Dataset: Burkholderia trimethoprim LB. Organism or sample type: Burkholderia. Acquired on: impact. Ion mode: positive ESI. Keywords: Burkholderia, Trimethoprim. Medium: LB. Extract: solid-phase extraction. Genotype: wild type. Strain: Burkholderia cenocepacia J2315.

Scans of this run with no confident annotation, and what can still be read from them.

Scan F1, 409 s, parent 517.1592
70.0694   11.2, 110.0782   7.0, 116.0784   3.8, 181.0969   72.7 = C9H13N2O2+, 182.1014   7.6, 211.1572   4.8, 229.1682   9.6, 232.1112   12.0 = C9H18N3O2S+, 254.0573   12.8 = C13H8N3O3+, 302.0479   12.9 = C13H10N4O3S+•, 317.0722   100.0, 318.0753   16.4, 319.0681   5.7, 485.1618   3.9
Assignment: Ion formula probably C24H29N4O5S2+. This scan alone may not settle the call. (p = 0.75)

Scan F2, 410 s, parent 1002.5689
136.0838   8.2, 213.1728   12.5, 217.1470   12.1 = C14H19NO+•, 229.1688   41.2, 230.1719   5.1, 245.1439   12.1, 261.1400   5.8 = C18H17N2+, 286.1943   16.7 = C19H26O2+•, 376.2468   7.1 = C18H30N7O2+, 383.2529   100.0 = C16H31N8O3+, 384.2564   20.7, 399.2280   6.8 = C23H31N2O4+, 408.2171   5.7, 627.3896   9.6
Assignment: Ion C52H76N9O11+, likely [M+H]+ of C52H75N9O11; structure open. This scan alone may not settle the call. (p = 0.82)

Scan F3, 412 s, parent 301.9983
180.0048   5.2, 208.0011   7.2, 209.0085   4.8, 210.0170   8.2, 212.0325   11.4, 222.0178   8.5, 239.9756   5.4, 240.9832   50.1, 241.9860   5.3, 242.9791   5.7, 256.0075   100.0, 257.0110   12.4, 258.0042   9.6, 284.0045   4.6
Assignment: The ion is C11H12NO3S3+. This scan alone may not settle the call.

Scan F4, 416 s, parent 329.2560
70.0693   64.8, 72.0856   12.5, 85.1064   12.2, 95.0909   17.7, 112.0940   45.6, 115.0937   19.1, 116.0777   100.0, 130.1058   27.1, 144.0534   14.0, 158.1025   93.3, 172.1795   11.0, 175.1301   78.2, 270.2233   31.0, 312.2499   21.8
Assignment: The ion is C16H33N4O3+. This scan alone may not settle the call.

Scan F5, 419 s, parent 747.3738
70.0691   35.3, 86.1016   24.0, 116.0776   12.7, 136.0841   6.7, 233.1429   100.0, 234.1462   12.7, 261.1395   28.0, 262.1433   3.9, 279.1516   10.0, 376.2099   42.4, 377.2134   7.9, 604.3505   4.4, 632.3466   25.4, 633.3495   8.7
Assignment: The ion is C39H51N6O9+. This scan alone may not settle the call.

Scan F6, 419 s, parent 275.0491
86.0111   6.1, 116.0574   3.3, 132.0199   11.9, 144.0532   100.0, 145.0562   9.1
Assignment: Ion C13H11N2O3S+, likely [M+H]+ of C13H10N2O3S; structure open.

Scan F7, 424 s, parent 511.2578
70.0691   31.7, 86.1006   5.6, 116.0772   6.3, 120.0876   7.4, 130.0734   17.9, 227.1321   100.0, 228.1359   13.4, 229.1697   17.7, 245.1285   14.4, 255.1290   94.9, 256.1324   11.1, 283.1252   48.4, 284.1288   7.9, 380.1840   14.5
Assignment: Ion formula probably C27H35N4O6+. This scan alone may not settle the call.

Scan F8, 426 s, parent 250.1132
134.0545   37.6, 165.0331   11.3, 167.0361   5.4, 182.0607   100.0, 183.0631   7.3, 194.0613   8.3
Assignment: Ion formula probably C11H16N5S+. This scan alone may not settle the call.

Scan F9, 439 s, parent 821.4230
70.0690   49.5, 155.0915   18.9, 183.1604   38.5 = C9H19N4+, 185.1036   18.6 = C7H13N4O2+, 213.0997   19.3 = C8H13N4O3+, 229.1685   38.6, 230.1271   100.0, 231.1304   13.8, 244.1441   14.0 = C12H16N6+•, 245.1300   34.2 = C14H17N2O2+, 252.1496   19.5 = C16H18N3+, 337.2447   42.7 = C14H33N4O5+, 365.2411   17.5, 429.2388   19.5 = C24H33N2O5+
Assignment: Ion C41H57N8O10+, likely [M+H]+ of C41H56N8O10; structure open. This scan alone may not settle the call. (p = 0.71)

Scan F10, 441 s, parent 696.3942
70.0692   14.1, 72.0848   6.5, 86.1018   7.2, 200.1516   31.6 = C8H18N5O+, 228.1483   15.0, 245.1282   100.0, 246.1315   12.3, 342.2024   10.5, 414.2430   6.8, 455.2938   6.6, 583.3588   14.1, 584.3618   4.9, 630.4089   12.9, 630.9099   7.8
Assignment: Ion C32H54N7O10+, likely [M+H]+ of C32H53N7O10; structure open. This scan alone may not settle the call. (p = 0.74)

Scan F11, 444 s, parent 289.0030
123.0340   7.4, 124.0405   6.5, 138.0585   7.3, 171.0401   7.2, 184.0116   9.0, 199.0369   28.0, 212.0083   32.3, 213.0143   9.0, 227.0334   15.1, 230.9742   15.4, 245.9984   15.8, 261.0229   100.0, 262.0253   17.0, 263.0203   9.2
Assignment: The ion is C11H13O3S3+. This scan alone may not settle the call. Some main peaks are unassigned, so the spectrum may be mixed.

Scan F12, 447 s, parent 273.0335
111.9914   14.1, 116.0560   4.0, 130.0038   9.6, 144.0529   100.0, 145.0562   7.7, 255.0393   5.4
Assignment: The ion is C13H9N2O3S+. This scan alone may not settle the call.

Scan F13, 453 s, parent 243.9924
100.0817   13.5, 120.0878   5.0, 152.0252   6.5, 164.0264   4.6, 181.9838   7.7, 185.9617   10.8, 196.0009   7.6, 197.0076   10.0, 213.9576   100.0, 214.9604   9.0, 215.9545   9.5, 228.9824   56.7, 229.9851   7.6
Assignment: Likely inorganic or metal-containing ion. (p = 0.80)

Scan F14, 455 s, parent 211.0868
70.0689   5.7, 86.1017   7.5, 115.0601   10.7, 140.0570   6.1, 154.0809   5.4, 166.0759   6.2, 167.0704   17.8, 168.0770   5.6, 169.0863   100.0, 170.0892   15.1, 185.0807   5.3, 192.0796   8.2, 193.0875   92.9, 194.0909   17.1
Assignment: Ion formula probably C13H11N2O+. This scan alone may not settle the call.

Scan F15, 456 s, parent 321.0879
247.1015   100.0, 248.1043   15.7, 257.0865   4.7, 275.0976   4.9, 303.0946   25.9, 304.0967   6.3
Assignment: The ion is C18H13N2O4+. This scan alone may not settle the call.

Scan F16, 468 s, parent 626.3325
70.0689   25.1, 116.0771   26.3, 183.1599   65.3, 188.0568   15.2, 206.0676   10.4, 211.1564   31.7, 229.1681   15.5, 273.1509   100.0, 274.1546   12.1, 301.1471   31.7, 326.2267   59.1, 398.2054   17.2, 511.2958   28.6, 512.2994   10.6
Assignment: The ion is C31H44N7O7+. This scan alone may not settle the call.

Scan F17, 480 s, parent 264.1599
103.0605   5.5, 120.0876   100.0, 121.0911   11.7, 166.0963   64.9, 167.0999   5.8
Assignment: The ion is C15H22NO3+. This scan alone may not settle the call. Some main peaks are unassigned, so the spectrum may be mixed.

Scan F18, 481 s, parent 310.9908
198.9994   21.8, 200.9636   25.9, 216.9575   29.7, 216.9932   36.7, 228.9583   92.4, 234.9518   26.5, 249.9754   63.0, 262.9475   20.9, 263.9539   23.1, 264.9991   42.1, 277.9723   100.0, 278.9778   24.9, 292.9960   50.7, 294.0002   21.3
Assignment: Likely inorganic or metal-containing ion. (p = 0.80)

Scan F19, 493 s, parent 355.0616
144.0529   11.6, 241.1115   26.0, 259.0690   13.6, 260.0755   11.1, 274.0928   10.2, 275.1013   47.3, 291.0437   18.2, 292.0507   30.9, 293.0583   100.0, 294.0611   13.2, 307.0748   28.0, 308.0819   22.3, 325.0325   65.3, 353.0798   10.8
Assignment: Ion formula probably C15H19N2O2S3+. This scan alone may not settle the call.

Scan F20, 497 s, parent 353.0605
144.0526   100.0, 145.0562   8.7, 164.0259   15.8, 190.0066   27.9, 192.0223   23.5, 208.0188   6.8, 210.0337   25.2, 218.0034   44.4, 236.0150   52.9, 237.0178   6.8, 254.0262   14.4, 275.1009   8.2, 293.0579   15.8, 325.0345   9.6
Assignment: The ion is C18H13N2O4S+. This scan alone may not settle the call.

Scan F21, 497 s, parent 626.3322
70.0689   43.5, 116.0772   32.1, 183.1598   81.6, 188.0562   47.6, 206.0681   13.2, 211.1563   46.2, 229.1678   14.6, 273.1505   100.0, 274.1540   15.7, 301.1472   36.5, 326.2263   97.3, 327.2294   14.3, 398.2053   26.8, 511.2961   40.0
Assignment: The ion is C31H44N7O7+. This scan alone may not settle the call.

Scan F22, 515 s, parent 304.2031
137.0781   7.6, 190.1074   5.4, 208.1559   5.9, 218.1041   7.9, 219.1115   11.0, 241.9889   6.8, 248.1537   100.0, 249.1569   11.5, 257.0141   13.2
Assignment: The ion is C17H26N3O2+. This scan alone may not settle the call.

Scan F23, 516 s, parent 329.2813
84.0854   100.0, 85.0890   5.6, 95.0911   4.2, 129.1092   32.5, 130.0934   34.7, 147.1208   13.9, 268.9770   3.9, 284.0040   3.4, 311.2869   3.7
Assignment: Ion formula probably C18H37N2O3+. This scan alone may not settle the call. Some main peaks are unassigned, so the spectrum may be mixed.

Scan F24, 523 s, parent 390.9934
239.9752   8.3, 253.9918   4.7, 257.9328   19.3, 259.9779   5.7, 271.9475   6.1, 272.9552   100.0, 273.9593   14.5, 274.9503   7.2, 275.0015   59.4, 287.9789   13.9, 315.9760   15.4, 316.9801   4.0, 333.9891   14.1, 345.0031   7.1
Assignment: Likely inorganic or metal-containing ion. (p = 0.80)

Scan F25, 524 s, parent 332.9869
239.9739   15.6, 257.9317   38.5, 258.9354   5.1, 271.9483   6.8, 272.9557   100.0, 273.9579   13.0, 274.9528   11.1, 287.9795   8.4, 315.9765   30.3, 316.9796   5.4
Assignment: Likely inorganic or metal-containing ion. (p = 0.80)

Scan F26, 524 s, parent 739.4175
70.0688   23.5, 147.1212   7.0, 183.1594   21.2, 199.1190   7.9 = C8H15N4O2+, 211.1566   8.4 = C10H19N4O+, 229.1676   100.0, 230.1715   11.2, 273.1501   77.8 = C17H21O3+, 274.1523   10.8, 301.1466   44.2, 398.2035   9.2, 439.3167   25.5, 511.2951   31.6, 512.2979   9.8
Assignment: Ion C37H55N8O8+, likely [M+H]+ of C37H54N8O8; structure open. This scan alone may not settle the call. (p = 0.76)

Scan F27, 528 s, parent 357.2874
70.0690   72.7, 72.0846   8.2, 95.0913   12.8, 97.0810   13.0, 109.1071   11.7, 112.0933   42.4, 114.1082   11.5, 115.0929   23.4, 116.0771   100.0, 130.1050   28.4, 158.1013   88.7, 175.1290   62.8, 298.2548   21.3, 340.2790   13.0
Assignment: The ion is C18H37N4O3+. This scan alone may not settle the call.

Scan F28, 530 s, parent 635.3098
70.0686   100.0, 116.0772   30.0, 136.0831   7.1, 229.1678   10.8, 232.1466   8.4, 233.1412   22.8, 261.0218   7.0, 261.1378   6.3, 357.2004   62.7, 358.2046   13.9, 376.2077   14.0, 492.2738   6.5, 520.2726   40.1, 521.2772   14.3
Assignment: Ion formula probably C34H43N4O8+. This scan alone may not settle the call.

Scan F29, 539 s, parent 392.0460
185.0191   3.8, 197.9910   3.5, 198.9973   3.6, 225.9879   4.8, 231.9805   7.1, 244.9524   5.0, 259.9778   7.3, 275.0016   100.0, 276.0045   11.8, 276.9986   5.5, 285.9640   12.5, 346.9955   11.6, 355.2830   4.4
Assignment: Likely inorganic or metal-containing ion. This scan alone may not settle the call. (p = 0.78)
